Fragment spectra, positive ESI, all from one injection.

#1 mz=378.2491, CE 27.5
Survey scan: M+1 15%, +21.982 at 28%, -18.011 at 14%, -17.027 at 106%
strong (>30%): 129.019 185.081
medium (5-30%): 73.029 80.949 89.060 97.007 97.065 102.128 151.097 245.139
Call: [M+NH4]+ of C18H32O7, probably Tributyl citrate, CCCCOC(=O)CC(O)(CC(=O)OCCCC)C(=O)OCCCC. Class: Carboxylic acids and derivatives. Retention time: 29.1 min.
Possible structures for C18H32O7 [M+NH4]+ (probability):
Tributyl citrate, CCCCOC(=O)CC(O)(CC(=O)OCCCC)C(=O)OCCCC (77%)
tris(2-methylpropyl) 2-hydroxypropane-1,2,3-tricarboxylate, CC(C)COC(=O)CC(O)(CC(=O)OCC(C)C)C(=O)OCC(C)C (5%)
none of these (18%)

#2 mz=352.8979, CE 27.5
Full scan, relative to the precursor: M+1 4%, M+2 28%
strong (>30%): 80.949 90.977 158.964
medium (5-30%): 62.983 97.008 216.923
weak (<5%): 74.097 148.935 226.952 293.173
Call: Likely inorganic or metal-containing ion. Retention time: 29.1 min.

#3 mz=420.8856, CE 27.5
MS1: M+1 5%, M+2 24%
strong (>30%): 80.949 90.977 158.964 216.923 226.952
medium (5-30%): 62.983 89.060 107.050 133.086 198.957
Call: Likely inorganic or metal-containing ion. Retention time: 29.1 min.

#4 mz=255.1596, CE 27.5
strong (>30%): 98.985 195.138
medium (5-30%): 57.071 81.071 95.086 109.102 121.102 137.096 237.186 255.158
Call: Neutral losses: C2H4O2 to 195.138. Likely formula C14H22O4 ([M+H]+, ion C14H23O4+). The spectrum may be mixed. Retention time: 29.2 min.

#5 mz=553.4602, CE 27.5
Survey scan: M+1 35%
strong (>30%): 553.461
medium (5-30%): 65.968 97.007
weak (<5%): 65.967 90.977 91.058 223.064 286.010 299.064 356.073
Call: Ion formula C35H62NaO3+; adduct and structure open. Another ion of the same compound would help confirm this. Retention time: 29.2 min.

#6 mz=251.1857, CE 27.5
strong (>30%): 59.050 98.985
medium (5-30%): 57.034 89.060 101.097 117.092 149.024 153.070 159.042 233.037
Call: Likely formula C12H26O5 ([M+H]+, ion C12H27O5+). The spectrum may be mixed. Retention time: 29.2 min.

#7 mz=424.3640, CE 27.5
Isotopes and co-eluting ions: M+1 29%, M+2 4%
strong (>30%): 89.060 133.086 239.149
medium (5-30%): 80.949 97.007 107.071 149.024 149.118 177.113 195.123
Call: [M+NH4]+ of C22H46O6; probably Laureth-5, CCCCCCCCCCCCOCCOCCOCCOCCOCCO or a near isomer. Class: Organooxygen compounds. Retention time: 29.2 min.
Possible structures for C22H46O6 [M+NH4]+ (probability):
Laureth-5, CCCCCCCCCCCCOCCOCCOCCOCCOCCO (47%)
CCCCCCCCCCC(C)OCCOCCOCCOCCOCCO (17%)
CCCCCCCCCC(CC)OCCOCCOCCOCCOCCO (9%)
CCCCCCCC(CCCC)OCCOCCOCCOCCOCCO (4%)
none of these (23%)

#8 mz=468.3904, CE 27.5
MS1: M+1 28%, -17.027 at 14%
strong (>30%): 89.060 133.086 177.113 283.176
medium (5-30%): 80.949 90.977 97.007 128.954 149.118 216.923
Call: Likely formula C24H50O7 ([M+NH4]+, ion C24H54NO7+). Class: Organooxygen compounds. Retention time: 29.2 min.
Possible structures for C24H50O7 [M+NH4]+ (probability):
Hexaethylene glycol monododecyl ether, CCCCCCCCCCCCOCCOCCOCCOCCOCCOCCO (29%)
none of these (71%)

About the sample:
Organism or sample type: Homo sapiens
Acquired on: Thermo Q Exactive Orbitrap
Material: Adipocyte spheroids
Time: day 19
Extract: ACN phase
Treatment: adipogenic differentiation cocktail
Strain: TERT-hWA
Method: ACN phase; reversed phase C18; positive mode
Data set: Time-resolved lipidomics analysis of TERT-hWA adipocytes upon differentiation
